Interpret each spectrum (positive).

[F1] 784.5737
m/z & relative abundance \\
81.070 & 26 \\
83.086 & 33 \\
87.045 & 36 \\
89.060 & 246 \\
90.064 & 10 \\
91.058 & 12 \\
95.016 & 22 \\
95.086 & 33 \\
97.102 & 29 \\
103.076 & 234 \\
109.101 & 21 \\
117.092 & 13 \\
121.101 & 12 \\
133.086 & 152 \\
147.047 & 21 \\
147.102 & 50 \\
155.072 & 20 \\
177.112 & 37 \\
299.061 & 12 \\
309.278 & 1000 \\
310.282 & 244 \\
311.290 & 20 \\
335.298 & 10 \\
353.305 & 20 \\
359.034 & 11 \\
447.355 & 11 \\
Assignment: Fragment formulas: 309.278 C20H37O2+, 133.086 C6H13O3+, 103.076 C5H11O2+, 89.060 C4H9O2+. Likely formula C40H78O13 ([M+NH4]+, ion C40H82NO13+). Estimated probability 0.80. Retention 8.2 min.
Candidates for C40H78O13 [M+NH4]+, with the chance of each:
- CCCCCCCCC=CCCCCCCCC(=O)OCCOCCOCCOCCOCCOCCOCCOCCOCCOCCOCCO (in silico) 0.11
- other 0.89

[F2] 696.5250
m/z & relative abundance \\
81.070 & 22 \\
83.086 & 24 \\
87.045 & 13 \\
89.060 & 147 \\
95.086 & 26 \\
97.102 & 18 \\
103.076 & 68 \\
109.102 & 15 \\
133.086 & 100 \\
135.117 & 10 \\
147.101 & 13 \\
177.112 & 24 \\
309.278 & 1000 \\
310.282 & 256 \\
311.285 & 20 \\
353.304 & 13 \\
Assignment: Main product ions: 309.278 C20H37O2+, 89.060 C4H9O2+. Tentatively CCCCCCCCC=CCCCCCCCC(=O)OCCOCCOCCOCCOCCOCCOCCOCCOCCO or a related isomer (C36H70O11, [M+NH4]+). Likely class: Fatty Acyls. Estimated probability 0.65. Retention 8.2 min.
Candidates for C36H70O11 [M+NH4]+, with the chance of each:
- CCCCCCCCC=CCCCCCCCC(=O)OCCOCCOCCOCCOCCOCCOCCOCCOCCO 0.65
- other 0.35

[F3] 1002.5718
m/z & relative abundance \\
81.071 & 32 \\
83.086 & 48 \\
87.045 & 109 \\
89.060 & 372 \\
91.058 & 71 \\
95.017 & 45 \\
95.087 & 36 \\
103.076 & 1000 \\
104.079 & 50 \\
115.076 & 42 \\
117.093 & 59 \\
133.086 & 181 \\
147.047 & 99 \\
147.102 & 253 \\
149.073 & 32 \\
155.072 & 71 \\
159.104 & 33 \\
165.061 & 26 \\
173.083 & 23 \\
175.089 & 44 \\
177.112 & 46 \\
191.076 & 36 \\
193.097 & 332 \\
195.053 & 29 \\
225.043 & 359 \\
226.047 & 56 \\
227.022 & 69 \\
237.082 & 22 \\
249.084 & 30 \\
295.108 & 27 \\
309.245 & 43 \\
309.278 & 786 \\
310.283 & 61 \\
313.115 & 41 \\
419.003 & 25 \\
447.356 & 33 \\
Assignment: Small ions: 117.093 C6H13O2+, 89.060 C4H9O2+, 87.045 C4H7O2+. Commonly read as 89.060 (polyethylene glycol unit), though other structures fit. Formula: undetermined. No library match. Retention 8.2 min.

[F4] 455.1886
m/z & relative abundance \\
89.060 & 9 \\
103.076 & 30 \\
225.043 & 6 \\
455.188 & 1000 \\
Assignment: [M+Na]+ of C20H32O10; best candidate, uncertain: 1,4,7,14,17,20-hexaoxacyclohexacosane-8,13,21,26-tetrone, O=C1CCCCC(=O)OCCOCCOC(=O)CCCCC(=O)OCCOCCO1. Likely class: Carboxylic acids and derivatives. This ion alone may not settle the call. Estimated probability 0.61. Retention 8.2 min.

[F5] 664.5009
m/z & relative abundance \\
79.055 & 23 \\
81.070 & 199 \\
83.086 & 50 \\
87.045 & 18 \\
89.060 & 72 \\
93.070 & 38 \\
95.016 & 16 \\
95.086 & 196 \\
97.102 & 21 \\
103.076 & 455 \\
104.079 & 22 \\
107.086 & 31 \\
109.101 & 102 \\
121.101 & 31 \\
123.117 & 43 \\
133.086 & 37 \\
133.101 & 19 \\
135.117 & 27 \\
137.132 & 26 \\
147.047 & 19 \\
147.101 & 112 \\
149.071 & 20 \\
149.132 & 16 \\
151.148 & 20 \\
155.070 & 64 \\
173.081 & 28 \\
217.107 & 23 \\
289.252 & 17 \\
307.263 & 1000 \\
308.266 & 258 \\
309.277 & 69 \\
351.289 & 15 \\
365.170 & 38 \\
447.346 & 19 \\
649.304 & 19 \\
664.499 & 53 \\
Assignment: Fragment formulas: 307.263 C20H35O2+, 147.101 C7H15O3+, 109.101 C8H13+, 103.076 C5H11O2+, 95.086 C7H11+, 81.070 C6H9+. Tentative composition C35H70NO10+. Estimated probability 0.55. Retention 8.3 min.
Candidates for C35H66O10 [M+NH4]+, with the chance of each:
- CCCCCC=CCC=CCCCCCCCC(=O)OCCOCCOCCOCCOCCOCCOCCOCCOC (in silico) 0.14
- other 0.86

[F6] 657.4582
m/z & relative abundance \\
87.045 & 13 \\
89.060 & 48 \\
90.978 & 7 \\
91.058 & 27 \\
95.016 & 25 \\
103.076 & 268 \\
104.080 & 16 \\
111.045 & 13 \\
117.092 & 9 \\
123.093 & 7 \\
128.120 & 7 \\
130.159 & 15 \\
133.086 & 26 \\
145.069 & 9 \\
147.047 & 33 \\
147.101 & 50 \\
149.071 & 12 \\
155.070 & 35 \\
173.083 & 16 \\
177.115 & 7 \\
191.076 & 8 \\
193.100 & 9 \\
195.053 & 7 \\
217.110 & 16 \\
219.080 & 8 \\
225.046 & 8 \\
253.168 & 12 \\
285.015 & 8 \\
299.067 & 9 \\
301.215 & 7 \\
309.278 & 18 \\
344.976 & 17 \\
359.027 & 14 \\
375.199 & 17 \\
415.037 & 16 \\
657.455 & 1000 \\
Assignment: Fragments: 147.101 C7H15O3+, 103.076 C5H11O2+. Tentative composition C34H66NaO10+. Estimated probability 0.53. Retention 8.3 min.
Candidates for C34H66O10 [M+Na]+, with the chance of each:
- CCCCCCCCC=CCCCCCCCC(=O)OCCOCCOCCOCCOCCOCCOCCOCCO 0.14
- other 0.86

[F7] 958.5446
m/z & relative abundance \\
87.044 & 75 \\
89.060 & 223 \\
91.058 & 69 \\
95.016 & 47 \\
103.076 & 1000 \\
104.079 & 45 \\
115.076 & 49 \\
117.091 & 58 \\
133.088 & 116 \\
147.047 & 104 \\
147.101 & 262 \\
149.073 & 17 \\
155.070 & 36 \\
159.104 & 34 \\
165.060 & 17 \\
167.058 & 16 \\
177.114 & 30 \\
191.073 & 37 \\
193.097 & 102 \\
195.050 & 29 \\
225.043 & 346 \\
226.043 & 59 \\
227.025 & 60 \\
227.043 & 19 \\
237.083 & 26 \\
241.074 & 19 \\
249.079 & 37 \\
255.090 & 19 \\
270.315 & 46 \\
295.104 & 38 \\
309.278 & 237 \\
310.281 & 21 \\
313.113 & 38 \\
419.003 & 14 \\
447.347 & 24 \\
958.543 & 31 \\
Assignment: Small ions: 89.060 C4H9O2+, 87.044 C4H7O2+. Commonly read as 89.060 (polyethylene glycol unit), though other structures fit. Formula: undetermined. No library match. Retention 8.3 min.

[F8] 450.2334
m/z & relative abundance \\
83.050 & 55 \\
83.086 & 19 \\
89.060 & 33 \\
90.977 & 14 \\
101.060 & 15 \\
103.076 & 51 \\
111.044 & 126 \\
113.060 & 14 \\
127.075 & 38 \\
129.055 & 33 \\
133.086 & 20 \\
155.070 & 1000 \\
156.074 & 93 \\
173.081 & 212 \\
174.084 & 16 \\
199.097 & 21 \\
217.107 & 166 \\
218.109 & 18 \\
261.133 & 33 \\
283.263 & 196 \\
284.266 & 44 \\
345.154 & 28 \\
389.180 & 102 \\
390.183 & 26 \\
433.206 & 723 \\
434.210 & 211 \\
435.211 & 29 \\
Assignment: Neutral losses: NH3 to 433.206. Fragment formulas: 433.206 C20H33O10+, 217.107 C10H17O5+, 173.081 C8H13O4+. [M+NH4]+ of C20H32O10, probably 1,4,7,14,17,20-hexaoxacyclohexacosane-8,13,21,26-tetrone, O=C1CCCCC(=O)OCCOCCOC(=O)CCCCC(=O)OCCOCCO1. Likely class: Carboxylic acids and derivatives. Estimated probability 0.74. Retention 8.3 min.
Candidates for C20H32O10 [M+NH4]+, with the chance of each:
- 1,4,7,14,17,20-hexaoxacyclohexacosane-8,13,21,26-tetrone, O=C1CCCCC(=O)OCCOCCOC(=O)CCCCC(=O)OCCOCCO1 0.74
- other 0.26

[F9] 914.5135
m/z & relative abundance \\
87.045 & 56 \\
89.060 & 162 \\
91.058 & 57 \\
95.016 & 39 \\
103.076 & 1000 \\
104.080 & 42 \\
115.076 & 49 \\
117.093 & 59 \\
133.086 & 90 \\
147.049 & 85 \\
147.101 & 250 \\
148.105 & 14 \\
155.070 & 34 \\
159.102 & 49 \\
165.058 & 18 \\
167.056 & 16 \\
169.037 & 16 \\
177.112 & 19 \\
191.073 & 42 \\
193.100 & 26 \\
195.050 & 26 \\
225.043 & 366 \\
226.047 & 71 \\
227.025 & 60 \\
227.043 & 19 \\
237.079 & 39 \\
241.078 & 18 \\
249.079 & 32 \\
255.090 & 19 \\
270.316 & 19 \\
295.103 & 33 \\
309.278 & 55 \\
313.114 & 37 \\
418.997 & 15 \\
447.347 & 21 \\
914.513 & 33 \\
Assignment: Small ions: 89.060 C4H9O2+, 87.045 C4H7O2+. Commonly read as 89.060 (polyethylene glycol unit), though other structures fit. Formula: undetermined. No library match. Retention 8.3 min.

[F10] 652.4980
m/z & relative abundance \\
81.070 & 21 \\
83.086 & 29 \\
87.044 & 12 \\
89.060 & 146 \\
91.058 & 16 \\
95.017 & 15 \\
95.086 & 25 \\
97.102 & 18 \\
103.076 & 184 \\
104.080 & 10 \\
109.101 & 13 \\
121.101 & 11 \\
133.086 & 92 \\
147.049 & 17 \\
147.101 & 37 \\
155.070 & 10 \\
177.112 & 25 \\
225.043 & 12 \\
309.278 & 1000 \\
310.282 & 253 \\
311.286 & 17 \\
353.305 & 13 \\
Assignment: Fragments: 309.278 C20H37O2+, 103.076 C5H11O2+. Tentatively CCCCCCCCC=CCCCCCCCC(=O)OCCOCCOCCOCCOCCOCCOCCOCCO or a related isomer (C34H66O10, [M+NH4]+). Likely class: Fatty Acyls. Estimated probability 0.58. Retention 8.3 min.
Candidates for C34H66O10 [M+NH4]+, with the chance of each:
- CCCCCCCCC=CCCCCCCCC(=O)OCCOCCOCCOCCOCCOCCOCCOCCO 0.58
- other 0.42

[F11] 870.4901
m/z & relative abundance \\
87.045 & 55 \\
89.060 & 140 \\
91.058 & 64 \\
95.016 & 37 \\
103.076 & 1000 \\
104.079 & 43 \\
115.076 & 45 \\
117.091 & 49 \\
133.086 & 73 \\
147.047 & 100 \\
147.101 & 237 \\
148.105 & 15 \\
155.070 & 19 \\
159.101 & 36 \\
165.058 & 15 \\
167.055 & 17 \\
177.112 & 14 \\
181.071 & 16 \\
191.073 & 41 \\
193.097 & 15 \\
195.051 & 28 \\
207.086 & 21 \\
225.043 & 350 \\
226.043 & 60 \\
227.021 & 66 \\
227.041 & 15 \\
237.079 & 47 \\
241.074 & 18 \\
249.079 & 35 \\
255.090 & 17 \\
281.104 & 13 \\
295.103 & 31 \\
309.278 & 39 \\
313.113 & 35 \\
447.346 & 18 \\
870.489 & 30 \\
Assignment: Small ions: 89.060 C4H9O2+, 87.045 C4H7O2+. Formula: undetermined. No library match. Retention 8.3 min.

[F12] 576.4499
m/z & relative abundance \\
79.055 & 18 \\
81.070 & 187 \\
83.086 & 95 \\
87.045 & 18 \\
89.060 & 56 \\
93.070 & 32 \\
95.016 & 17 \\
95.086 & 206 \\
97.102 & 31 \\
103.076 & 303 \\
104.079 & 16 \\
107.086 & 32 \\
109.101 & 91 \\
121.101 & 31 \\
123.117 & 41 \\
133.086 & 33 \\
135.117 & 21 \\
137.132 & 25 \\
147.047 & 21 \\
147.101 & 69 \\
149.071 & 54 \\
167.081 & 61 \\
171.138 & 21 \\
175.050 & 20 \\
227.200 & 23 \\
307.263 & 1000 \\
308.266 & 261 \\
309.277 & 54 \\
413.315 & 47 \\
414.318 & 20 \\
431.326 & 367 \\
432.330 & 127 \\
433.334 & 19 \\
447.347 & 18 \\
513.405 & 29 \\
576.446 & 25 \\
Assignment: Small ions: 89.060 C4H9O2+, 83.086 C6H11+, 81.070 C6H9+. Formula: undetermined. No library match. Retention 8.4 min.

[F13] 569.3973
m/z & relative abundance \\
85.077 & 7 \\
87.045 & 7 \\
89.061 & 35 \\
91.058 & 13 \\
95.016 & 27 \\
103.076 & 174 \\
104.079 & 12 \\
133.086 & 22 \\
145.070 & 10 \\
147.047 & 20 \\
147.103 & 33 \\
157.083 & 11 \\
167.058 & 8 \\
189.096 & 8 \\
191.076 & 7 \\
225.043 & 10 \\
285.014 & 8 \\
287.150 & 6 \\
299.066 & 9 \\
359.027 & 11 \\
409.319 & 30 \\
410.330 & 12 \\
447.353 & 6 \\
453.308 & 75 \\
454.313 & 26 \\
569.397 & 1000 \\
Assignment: Tentative composition C32H54N2NaO5+. This ion alone may not settle the call. Estimated probability 0.80. Retention 8.4 min.

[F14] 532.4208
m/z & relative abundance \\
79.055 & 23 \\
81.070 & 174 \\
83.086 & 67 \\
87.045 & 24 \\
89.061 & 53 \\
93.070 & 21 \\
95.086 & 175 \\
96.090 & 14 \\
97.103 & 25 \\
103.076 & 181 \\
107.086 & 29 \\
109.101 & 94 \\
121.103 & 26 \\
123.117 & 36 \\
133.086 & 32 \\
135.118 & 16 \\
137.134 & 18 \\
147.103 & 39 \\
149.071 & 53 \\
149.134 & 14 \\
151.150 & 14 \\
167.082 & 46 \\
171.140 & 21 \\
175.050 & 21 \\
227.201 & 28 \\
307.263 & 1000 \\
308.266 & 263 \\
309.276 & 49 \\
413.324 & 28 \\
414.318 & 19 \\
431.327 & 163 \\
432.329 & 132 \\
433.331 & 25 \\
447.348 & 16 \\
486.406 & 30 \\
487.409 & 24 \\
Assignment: Likely formula C29H54O7 ([M+NH4]+, ion C29H58NO7+). Retention 8.4 min.

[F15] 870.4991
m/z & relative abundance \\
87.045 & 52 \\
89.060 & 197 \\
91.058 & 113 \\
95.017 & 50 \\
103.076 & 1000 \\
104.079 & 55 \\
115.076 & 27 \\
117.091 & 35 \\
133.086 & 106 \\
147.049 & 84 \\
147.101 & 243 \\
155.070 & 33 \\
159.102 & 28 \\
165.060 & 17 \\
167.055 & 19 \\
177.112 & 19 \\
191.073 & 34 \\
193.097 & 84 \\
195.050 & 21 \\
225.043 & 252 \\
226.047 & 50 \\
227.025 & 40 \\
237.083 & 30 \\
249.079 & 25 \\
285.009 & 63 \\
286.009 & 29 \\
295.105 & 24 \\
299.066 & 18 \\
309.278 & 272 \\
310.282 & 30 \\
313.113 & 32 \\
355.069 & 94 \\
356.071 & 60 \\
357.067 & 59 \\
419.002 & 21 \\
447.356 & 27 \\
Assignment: Small ions: 89.060 C4H9O2+, 87.045 C4H7O2+. Commonly read as 89.060 (polyethylene glycol unit), though other structures fit. Formula: undetermined. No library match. Retention 8.4 min.

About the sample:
Species: Homo sapiens
Instrument: Q Exactive
Study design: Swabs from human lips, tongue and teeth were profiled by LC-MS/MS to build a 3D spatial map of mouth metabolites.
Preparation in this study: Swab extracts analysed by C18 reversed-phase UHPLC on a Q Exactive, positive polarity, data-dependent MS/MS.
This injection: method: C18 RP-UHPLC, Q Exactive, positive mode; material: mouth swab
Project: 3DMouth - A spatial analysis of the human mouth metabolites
